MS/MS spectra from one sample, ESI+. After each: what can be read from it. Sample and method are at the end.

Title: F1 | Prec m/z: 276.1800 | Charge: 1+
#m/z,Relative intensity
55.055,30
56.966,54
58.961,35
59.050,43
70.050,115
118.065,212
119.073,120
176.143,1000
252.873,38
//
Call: Ion formula probably C13H26NO5+. A better scan would help confirm this. Observed at 4.6 min.
Assigned peaks: 176.143 = C12H18N+; 118.065 = C8H8N+; 59.050 = C3H7O+

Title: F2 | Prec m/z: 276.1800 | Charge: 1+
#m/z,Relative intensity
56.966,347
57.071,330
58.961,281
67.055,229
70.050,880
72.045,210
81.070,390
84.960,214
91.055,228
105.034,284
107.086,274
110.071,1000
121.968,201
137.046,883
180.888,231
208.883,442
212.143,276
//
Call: Ion formula probably C13H26NO5+. This spectrum alone may not be enough to confirm it. Observed at 4.5 min.
Assigned peaks: 137.046 = C4H9O5+; 107.086 = C8H11+; 105.034 = C7H5O+; 91.055 = C7H7+; 81.070 = C6H9+; 67.055 = C5H7+; 57.071 = C4H9+

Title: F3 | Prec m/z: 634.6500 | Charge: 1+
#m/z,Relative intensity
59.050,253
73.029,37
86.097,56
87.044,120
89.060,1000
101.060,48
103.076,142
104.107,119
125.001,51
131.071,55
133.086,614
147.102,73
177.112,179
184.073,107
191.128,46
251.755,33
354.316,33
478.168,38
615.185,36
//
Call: Fragments with one fitting formula: 104.107 C5H14NO+, 89.060 C4H9O2+, 87.044 C4H7O2+, 86.097 C5H12N+, 59.050 C3H7O+. Often a marker: 89.060 (polyethylene glycol unit); isomers are possible. No confident formula. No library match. Observed at 4.6 min.

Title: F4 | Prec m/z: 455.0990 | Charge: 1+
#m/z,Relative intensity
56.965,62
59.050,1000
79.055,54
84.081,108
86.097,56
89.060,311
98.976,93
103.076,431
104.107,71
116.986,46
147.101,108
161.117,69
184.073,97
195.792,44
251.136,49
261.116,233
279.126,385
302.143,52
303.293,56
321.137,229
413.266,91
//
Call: Fragments with one fitting formula: 104.107 C5H14NO+, 89.060 C4H9O2+, 86.097 C5H12N+, 84.081 C5H10N+, 79.055 C6H7+, 59.050 C3H7O+. Often a marker: 89.060 (polyethylene glycol unit); isomers are possible. No confident formula. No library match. Observed at 4.6 min.

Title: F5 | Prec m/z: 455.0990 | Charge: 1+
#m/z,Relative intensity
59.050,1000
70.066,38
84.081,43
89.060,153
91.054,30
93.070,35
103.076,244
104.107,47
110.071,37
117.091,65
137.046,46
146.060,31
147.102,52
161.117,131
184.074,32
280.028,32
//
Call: Fragments with one fitting formula: 89.060 C4H9O2+, 59.050 C3H7O+. Often a marker: 89.060 (polyethylene glycol unit); isomers are possible. No confident formula. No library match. Observed at 4.6 min.

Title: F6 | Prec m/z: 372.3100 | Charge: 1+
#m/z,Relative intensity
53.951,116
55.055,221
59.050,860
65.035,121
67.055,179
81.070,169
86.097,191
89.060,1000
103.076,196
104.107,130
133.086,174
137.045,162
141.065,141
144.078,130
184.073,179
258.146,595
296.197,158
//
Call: Ion formula probably C21H42NO4+. Observed at 4.6 min.
Assigned peaks: 104.107 = C5H14NO+; 103.076 = C5H11O2+; 86.097 = C5H12N+; 81.070 = C6H9+; 67.055 = C5H7+; 59.050 = C3H7O+; 55.055 = C4H7+

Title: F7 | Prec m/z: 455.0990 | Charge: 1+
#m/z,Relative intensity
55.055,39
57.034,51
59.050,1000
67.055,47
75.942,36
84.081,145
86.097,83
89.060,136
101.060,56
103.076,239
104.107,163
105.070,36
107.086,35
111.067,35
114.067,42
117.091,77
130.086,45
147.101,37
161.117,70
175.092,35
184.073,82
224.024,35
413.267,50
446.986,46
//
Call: Fragments with one fitting formula: 104.107 C5H14NO+, 89.060 C4H9O2+, 86.097 C5H12N+, 84.081 C5H10N+, 59.050 C3H7O+, 57.034 C3H5O+. Often a marker: 104.107 (choline); isomers are possible. No confident formula. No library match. Observed at 4.5 min.

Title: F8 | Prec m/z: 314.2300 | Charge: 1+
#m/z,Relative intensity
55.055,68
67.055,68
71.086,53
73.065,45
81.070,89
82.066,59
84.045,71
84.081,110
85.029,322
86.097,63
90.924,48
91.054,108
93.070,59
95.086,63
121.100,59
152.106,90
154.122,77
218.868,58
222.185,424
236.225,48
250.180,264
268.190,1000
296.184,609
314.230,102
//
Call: Ion formula probably C17H32NO4+. A better scan would help confirm this. Observed at 4.5 min.
Assigned peaks: 314.230 = precursor; 268.190 = C15H26NO3+ (loss of C2H6O); 250.180 = C15H24NO2+ (loss of C2H8O2); 222.185 = C14H24NO+ (loss of C3H8O3); 154.122 = C9H16NO+; 152.106 = C9H14NO+; 121.100 = C9H13+; 95.086 = C7H11+; 93.070 = C7H9+; 91.054 = C7H7+; 86.097 = C5H12N+; 85.029 = C4H5O2+; 84.081 = C5H10N+; 84.045 = C4H6NO+; 82.066 = C5H8N+; 81.070 = C6H9+; 73.065 = C4H9O+; 71.086 = C5H11+; 67.055 = C5H7+; 55.055 = C4H7+

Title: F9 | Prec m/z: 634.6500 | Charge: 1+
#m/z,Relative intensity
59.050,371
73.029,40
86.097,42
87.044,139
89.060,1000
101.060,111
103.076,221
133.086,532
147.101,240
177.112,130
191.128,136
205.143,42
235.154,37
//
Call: Fragments with one fitting formula: 89.060 C4H9O2+, 87.044 C4H7O2+, 59.050 C3H7O+. Often a marker: 89.060 (polyethylene glycol unit); isomers are possible. No confident formula. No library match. Observed at 4.5 min.

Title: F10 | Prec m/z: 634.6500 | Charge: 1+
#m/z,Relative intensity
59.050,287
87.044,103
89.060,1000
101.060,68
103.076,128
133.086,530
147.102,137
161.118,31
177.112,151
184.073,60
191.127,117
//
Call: Fragments with one fitting formula: 89.060 C4H9O2+, 87.044 C4H7O2+, 59.050 C3H7O+. Often a marker: 89.060 (polyethylene glycol unit); isomers are possible. No confident formula. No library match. Observed at 4.6 min.

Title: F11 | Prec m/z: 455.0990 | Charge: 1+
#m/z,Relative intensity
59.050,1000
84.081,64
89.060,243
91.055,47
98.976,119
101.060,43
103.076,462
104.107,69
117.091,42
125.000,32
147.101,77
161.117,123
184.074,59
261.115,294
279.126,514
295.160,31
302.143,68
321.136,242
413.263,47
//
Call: Fragments with one fitting formula: 104.107 C5H14NO+, 89.060 C4H9O2+, 84.081 C5H10N+, 59.050 C3H7O+. Often a marker: 89.060 (polyethylene glycol unit); isomers are possible. No confident formula. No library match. Observed at 4.6 min.

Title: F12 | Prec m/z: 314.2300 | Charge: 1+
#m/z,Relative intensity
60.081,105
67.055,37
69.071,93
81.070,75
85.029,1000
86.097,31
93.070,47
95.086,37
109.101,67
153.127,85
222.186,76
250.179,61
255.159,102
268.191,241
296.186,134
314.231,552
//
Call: Ion formula probably C17H32NO4+. Observed at 4.5 min.
Assigned peaks: 314.231 = precursor; 268.191 = C15H26NO3+ (loss of C2H6O); 255.159 = C14H23O4+ (loss of C3H9N); 250.179 = C15H24NO2+ (loss of C2H8O2); 222.186 = C14H24NO+ (loss of C3H8O3); 153.127 = C10H17O+; 109.101 = C8H13+; 93.070 = C7H9+; 85.029 = C4H5O2+; 81.070 = C6H9+; 69.071 = C5H9+; 60.081 = C3H10N+

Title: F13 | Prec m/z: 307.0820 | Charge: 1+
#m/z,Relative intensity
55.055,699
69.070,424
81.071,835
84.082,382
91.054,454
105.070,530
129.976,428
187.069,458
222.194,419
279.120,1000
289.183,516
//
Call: Ion formula probably C16H11N4O3+. This spectrum alone may not be enough to confirm it. Observed at 4.5 min.

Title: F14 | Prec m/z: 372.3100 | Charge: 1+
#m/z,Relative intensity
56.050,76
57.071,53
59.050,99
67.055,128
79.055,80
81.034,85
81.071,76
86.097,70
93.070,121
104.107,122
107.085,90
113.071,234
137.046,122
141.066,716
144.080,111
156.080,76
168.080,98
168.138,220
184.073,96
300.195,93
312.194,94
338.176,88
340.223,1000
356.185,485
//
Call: Ion formula probably C21H42NO4+. A better scan would help confirm this. Some main peaks are unassigned, so the spectrum may be mixed. Observed at 4.5 min.

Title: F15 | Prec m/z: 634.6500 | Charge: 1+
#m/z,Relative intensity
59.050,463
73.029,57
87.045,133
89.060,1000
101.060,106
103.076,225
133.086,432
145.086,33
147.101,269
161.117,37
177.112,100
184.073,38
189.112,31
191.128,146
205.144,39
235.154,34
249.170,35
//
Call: Fragments with one fitting formula: 89.060 C4H9O2+, 87.045 C4H7O2+, 73.029 C3H5O2+, 59.050 C3H7O+. Often a marker: 89.060 (polyethylene glycol unit); isomers are possible. No confident formula. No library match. Observed at 4.5 min.

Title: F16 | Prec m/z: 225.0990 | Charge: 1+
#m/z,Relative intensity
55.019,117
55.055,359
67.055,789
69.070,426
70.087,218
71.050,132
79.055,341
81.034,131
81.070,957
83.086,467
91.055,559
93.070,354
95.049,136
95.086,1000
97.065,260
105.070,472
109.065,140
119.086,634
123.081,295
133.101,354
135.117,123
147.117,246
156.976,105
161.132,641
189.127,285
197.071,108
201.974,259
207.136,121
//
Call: Fragments with one fitting formula: 105.070 C8H9+, 95.086 C7H11+, 93.070 C7H9+, 91.055 C7H7+, 83.086 C6H11+, 81.070 C6H9+, 79.055 C6H7+, 69.070 C5H9+, 67.055 C5H7+, 55.055 C4H7+, 55.019 C3H3O+. Often a marker: 91.055 (benzyl or tropylium); isomers are possible. No confident formula. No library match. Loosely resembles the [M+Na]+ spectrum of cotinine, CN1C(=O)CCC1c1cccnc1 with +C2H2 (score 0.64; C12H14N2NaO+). Observed at 4.5 min.

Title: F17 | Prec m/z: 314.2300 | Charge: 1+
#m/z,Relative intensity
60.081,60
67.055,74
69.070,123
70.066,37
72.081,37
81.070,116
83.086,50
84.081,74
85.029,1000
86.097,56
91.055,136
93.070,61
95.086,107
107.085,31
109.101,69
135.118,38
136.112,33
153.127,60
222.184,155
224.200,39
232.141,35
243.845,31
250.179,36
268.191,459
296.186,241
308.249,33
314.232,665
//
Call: Ion formula probably C17H32NO4+. Observed at 4.5 min.
Assigned peaks: 314.232 = precursor; 268.191 = C15H26NO3+ (loss of C2H6O); 222.184 = C14H24NO+ (loss of C3H8O3); 153.127 = C10H17O+; 109.101 = C8H13+; 95.086 = C7H11+; 93.070 = C7H9+; 91.055 = C7H7+; 86.097 = C5H12N+; 85.029 = C4H5O2+; 84.081 = C5H10N+; 83.086 = C6H11+; 81.070 = C6H9+; 69.070 = C5H9+; 67.055 = C5H7+; 60.081 = C3H10N+

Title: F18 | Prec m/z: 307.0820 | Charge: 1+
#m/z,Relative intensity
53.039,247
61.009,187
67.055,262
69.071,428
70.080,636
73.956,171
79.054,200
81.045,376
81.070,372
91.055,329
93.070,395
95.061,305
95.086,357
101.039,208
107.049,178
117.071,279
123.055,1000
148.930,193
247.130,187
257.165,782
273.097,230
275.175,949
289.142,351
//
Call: Ion formula probably C16H11N4O3+. This spectrum alone may not be enough to confirm it. Observed at 4.6 min.

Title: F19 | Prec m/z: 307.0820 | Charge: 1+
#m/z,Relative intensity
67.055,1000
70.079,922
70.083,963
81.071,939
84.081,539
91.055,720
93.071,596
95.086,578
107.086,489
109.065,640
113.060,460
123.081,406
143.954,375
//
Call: Ion formula probably C16H11N4O3+. This spectrum alone may not be enough to confirm it. Observed at 4.5 min.

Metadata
Organism or sample type: Papio
Mass spectrometer: Q Exactive
Preparation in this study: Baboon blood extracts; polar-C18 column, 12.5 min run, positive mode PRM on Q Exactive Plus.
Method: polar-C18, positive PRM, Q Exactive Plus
Material: blood
Project: Massive UTEP BB Pos PRM 04192019
Accession: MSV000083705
